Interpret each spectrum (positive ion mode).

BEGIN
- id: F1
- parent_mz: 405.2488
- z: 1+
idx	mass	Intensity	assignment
1	125.096	100	C8H13O+
2	387.237	87	C20H35O7+ (loss of H2O)
3	189.112	79	C9H17O4+
4	97.102	72	C7H13+
5	227.127	45	C12H19O4+
6	245.138	41	C12H21O5+
7	217.143	38	C11H21O4+
8	89.060	35	C4H9O2+
9	107.086	31	C8H11+
10	388.241	25
END
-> Ion formula probably C20H37O8+. Retention time: 3.9 min.

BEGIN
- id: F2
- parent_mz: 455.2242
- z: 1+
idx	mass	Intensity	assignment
1	455.225	100	C21H36NaO9+ precursor
2	211.094	20	C9H16NaO4+
3	267.120	17	C12H20NaO5+
4	125.096	5	C8H13O+
5	189.112	5	C9H17O4+
6	245.138	5	C12H21O5+
7	97.102	3	C7H13+
8	268.123	3
9	212.097	2
10	89.060	2	C4H9O2+
END
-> Ion formula probably C21H36NaO9+. Retention time: 4.0 min.

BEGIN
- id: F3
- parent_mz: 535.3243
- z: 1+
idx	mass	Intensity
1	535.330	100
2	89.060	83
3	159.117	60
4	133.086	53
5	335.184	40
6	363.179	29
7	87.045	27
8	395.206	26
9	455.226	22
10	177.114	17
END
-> By mass alone: 159.117 C12H15+, 89.060 C4H9O2+, 87.045 C4H7O2+. Often a marker: 89.060 (polyethylene glycol unit); isomers are possible. Retention time: 4.0 min.

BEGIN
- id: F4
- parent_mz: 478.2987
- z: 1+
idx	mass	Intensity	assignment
1	89.060	100	C4H9O2+
2	159.117	75	C12H15+
3	125.096	72	C8H13O+
4	133.086	61
5	99.044	49	C5H7O2+
6	107.086	47	C8H11+
7	83.050	39	C5H7O+
8	109.065	37	C7H9O+
9	93.070	37	C7H9+
10	95.086	34	C7H11+
END
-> Ion formula probably C23H44NO9+. Retention time: 4.0 min.

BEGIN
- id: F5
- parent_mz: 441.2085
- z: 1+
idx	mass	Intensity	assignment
1	441.209	100	C20H34NaO9+ precursor
2	117.091	17	C6H13O2+
3	115.076	9	C6H11O2+
4	175.133	7	C9H19O3+
5	159.117	6	C12H15+
6	89.060	6	C4H9O2+
7	125.096	4	C8H13O+
8	143.107	4	C8H15O2+
9	133.086	4
10	97.065	3	C6H9O+
END
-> Ion formula probably C20H34NaO9+. Retention time: 3.8 min.

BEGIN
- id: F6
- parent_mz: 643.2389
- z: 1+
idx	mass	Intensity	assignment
1	89.060	100	C4H9O2+
2	133.086	64
3	159.117	57	C12H15+
4	167.070	31	C9H11O3+
5	181.049	31	C9H9O4+
6	87.045	29	C4H7O2+
7	191.070	25	C11H11O3+
8	177.112	23
9	88.040	18
10	417.154	14	C22H25O8+
END
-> Ion formula probably C33H39O13+. Retention time: 3.9 min.

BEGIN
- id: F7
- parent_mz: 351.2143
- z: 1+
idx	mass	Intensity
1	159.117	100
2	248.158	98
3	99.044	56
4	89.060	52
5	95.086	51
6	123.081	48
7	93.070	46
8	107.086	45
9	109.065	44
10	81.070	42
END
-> By mass alone: 159.117 C12H15+, 123.081 C8H11O+, 109.065 C7H9O+, 107.086 C8H11+, 99.044 C5H7O2+, 95.086 C7H11+, 93.070 C7H9+, 89.060 C4H9O2+, 81.070 C6H9+. Often a marker: 89.060 (polyethylene glycol unit); isomers are possible. Retention time: 4.0 min.

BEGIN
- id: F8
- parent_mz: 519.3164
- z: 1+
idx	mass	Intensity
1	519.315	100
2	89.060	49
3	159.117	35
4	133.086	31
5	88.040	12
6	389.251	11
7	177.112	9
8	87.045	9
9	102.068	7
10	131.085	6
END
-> By mass alone: 159.117 C12H15+, 131.085 C10H11+, 89.060 C4H9O2+, 88.040 C3H6NO2+, 87.045 C4H7O2+. Often a marker: 89.060 (polyethylene glycol unit); isomers are possible. Retention time: 3.9 min.

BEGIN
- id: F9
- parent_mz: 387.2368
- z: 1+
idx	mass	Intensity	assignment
1	284.258	100
2	125.096	60	C8H13O+
3	266.247	51
4	97.102	49	C7H13+
5	189.112	38	C9H17O4+
6	387.236	34	C20H35O7+ precursor
7	107.086	23	C8H11+
8	285.261	22
9	137.060	20	C8H9O2+
10	83.086	19	C6H11+
END
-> Composition C20H35O7+; not identified further. A better scan would help confirm this. Retention time: 3.9 min.

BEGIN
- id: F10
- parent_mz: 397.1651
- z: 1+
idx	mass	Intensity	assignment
1	245.117	100	C15H17O3+
2	175.039	87	C10H7O3+
3	397.165	51	C23H25O6+ precursor
4	123.044	43	C7H7O2+
5	327.086	42	C18H15O6+ (loss of C5H10)
6	147.044	22	C9H7O2+
7	246.120	20
8	177.054	16	C10H9O3+
9	165.054	16	C9H9O3+
10	159.117	13	C12H15+
END
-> Ion formula probably C23H25O6+. Retention time: 3.9 min.

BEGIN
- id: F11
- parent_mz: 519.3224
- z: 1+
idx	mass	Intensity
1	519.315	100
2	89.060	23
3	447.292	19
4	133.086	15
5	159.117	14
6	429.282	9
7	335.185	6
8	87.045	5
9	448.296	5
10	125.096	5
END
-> By mass alone: 159.117 C12H15+, 125.096 C8H13O+, 89.060 C4H9O2+, 87.045 C4H7O2+. Often a marker: 89.060 (polyethylene glycol unit); isomers are possible. Retention time: 4.0 min.

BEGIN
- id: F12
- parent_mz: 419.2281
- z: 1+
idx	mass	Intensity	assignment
1	227.127	100	C12H19O4+
2	213.112	82	C11H17O4+
3	401.217	71	C20H33O8+ (loss of H2O)
4	125.096	60	C8H13O+
5	189.112	54	C9H17O4+
6	83.086	53	C6H11+
7	175.096	53	C8H15O4+
8	111.081	38	C7H11O+
9	245.138	38	C12H21O5+
10	97.102	37	C7H13+
END
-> Ion formula probably C20H35O9+. Retention time: 3.8 min.

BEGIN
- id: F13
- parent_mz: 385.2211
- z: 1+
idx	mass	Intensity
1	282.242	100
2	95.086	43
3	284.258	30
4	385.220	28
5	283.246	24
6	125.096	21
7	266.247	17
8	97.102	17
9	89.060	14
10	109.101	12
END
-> Ion formula probably C20H33O7+. This ion alone may not settle the call. Much of the strong signal is not assigned to this ion. Retention time: 4.0 min.

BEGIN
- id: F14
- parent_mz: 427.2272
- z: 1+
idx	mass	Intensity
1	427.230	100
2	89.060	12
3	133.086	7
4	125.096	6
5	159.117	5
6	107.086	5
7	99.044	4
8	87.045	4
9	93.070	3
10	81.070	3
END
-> By mass alone: 159.117 C12H15+, 125.096 C8H13O+, 107.086 C8H11+, 99.044 C5H7O2+, 93.070 C7H9+, 89.060 C4H9O2+, 87.045 C4H7O2+, 81.070 C6H9+. Often a marker: 89.060 (polyethylene glycol unit); isomers are possible. Formula candidates: C17H35N2O10+ 0.14. Retention time: 3.9 min.

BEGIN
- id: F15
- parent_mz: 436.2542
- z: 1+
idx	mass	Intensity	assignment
1	401.217	100	C20H33O8+ (loss of H2O + NH3)
2	227.127	92	C12H19O4+
3	213.112	79	C11H17O4+
4	115.076	74	C6H11O2+
5	125.096	43	C8H13O+
6	189.112	40	C9H17O4+
7	175.096	39	C8H15O4+
8	245.138	37	C12H21O5+
9	231.122	36	C11H19O5+
10	89.060	35	C4H9O2+
END
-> Ion formula probably C20H38NO9+. Retention time: 3.9 min.

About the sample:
Source given for the study: drinking fountain
Acquired on: Q Exactive
Preparation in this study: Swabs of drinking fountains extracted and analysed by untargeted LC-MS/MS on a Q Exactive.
Setting: public drinking fountain
Material: drinking fountain swab
Project: Wide MS Course Human Habitat Group 5
